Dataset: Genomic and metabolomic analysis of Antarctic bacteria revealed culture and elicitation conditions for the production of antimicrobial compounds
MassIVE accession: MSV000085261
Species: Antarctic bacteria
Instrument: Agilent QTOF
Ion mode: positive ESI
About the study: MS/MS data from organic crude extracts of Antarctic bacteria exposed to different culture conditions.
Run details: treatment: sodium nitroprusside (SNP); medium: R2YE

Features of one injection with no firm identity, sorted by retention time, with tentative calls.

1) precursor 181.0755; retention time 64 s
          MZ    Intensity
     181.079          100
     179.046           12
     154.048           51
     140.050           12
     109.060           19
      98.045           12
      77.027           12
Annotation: Tentative composition C12H9N2+. A better scan would help confirm this.

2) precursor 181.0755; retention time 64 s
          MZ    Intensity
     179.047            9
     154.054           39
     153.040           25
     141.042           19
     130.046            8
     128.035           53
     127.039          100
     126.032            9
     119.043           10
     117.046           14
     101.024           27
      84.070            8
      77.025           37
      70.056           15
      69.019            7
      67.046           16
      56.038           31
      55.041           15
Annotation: The ion is C12H9N2+. A better scan would help confirm this. Some main peaks are unassigned, so the spectrum may be mixed.

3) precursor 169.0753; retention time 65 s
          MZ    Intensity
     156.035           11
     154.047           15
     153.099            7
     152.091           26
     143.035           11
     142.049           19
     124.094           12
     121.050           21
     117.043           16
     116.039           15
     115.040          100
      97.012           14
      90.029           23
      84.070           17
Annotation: The ion is C11H9N2+. A better scan would help confirm this.

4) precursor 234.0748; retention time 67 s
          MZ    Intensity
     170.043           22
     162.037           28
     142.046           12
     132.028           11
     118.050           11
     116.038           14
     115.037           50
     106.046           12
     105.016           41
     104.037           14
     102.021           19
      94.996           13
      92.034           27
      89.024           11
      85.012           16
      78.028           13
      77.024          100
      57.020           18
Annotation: The ion is C12H12NO4+. A better scan would help confirm this.
Assigned peaks: 170.043 C7H8NO4+; 132.028 C4H6NO4+; 118.050 C4H8NO3+; 115.037 C5H7O3+; 105.016 C3H5O4+; 92.034 C2H6NO3+; 89.024 C3H5O3+; 77.024 C2H5O3+

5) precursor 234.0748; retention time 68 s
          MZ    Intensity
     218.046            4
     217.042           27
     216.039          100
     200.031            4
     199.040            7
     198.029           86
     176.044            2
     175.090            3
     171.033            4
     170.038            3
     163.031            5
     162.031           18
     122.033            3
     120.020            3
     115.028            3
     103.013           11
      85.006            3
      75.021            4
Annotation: The ion is C12H12NO4+. A better scan would help confirm this.
Assigned peaks: 199.040 C12H7O3+

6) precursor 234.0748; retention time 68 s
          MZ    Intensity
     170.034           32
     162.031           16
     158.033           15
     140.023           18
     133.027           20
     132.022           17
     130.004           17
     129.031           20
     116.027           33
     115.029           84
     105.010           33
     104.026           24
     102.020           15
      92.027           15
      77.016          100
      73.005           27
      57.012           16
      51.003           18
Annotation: The ion is C12H12NO4+. A better scan would help confirm this. Some main peaks are unassigned, so the spectrum may be mixed.

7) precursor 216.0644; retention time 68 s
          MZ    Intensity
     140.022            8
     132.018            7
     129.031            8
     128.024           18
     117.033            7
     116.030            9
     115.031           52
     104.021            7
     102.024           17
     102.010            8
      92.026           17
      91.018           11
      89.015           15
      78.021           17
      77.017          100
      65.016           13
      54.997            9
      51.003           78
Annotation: Tentative composition C12H10NO3+. A better scan would help confirm this. Some main peaks are unassigned, so the spectrum may be mixed.

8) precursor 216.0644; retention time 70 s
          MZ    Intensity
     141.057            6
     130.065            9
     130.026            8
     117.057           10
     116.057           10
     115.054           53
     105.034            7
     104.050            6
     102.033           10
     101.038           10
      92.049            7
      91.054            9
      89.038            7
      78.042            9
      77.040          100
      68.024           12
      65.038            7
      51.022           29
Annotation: Tentative composition C12H10NO3+.
Assigned peaks: 130.065 C9H8N+; 115.054 C9H7+; 105.034 C7H5O+; 104.050 C7H6N+; 102.033 C7H4N+; 101.038 C8H5+; 92.049 C6H6N+; 91.054 C7H7+; 89.038 C7H5+; 77.040 C6H5+; 65.038 C5H5+; 51.022 C4H3+

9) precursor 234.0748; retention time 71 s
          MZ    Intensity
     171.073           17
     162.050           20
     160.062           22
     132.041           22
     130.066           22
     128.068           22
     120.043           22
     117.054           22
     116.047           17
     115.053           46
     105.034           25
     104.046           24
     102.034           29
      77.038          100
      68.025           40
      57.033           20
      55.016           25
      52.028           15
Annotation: Likely formula C12H11NO4 ([M+H]+, ion C12H12NO4+). A better scan would help confirm this.
Assigned peaks: 130.066 C9H8N+; 120.043 C7H6NO+; 115.053 C9H7+; 105.034 C7H5O+; 102.034 C7H4N+; 77.038 C6H5+; 57.033 C3H5O+

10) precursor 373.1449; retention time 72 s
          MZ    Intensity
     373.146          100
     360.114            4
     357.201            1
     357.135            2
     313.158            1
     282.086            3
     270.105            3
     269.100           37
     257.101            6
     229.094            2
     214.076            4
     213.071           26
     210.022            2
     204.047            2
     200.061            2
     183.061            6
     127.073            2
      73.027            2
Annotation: Tentative composition C15H26NaO9+.
Candidates for C15H26O9 [M+Na]+, with the chance of each: CC(O)CC(=O)OC(C)CC(=O)OC(C)CC(=O)OCC(O)CO 7%; 2,3-bis(3-hydroxybutanoyloxy)propyl 3-hydroxybutanoate, CC(O)CC(=O)OCC(COC(=O)CC(C)O)OC(=O)CC(C)O 5%; none of these 88%
Assigned peaks: 373.146 C15H26NaO9+ (precursor); 213.071 C8H14NaO5+; 183.061 C7H12NaO4+; 127.073 C5H12NaO2+; 73.027 C3H5O2+

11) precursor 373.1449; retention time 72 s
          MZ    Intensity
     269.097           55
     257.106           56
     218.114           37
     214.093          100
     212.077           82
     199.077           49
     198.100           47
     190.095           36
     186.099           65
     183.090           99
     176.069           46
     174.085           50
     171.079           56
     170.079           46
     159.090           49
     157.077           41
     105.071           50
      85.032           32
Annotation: Fragments with one fitting formula: 174.085 C6H12N3O3+.

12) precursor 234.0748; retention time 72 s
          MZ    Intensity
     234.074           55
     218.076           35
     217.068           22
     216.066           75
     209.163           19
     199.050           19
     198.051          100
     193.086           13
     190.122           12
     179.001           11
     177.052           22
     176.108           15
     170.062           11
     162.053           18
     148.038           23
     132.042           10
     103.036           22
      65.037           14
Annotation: The ion is C12H12NO4+. A better scan would help confirm this.

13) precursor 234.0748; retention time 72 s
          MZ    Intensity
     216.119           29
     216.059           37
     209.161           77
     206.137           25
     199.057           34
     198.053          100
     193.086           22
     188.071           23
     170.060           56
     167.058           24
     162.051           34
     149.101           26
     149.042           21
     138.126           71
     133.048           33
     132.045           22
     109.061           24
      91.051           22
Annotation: Tentative composition C12H12NO4+. Some main peaks are unassigned, so the spectrum may be mixed.

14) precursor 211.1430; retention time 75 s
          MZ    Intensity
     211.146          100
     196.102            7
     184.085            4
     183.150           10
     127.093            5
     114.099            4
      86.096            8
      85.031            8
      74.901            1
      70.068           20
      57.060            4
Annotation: Neutral losses: CO to 183.150. Fragments with one fitting formula: 86.096 C5H12N+.

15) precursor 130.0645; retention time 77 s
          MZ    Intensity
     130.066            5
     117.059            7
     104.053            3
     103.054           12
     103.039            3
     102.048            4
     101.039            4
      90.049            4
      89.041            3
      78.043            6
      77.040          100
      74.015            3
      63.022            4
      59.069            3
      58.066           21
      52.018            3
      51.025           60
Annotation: The ion is C9H8N+. A better scan would help confirm this.
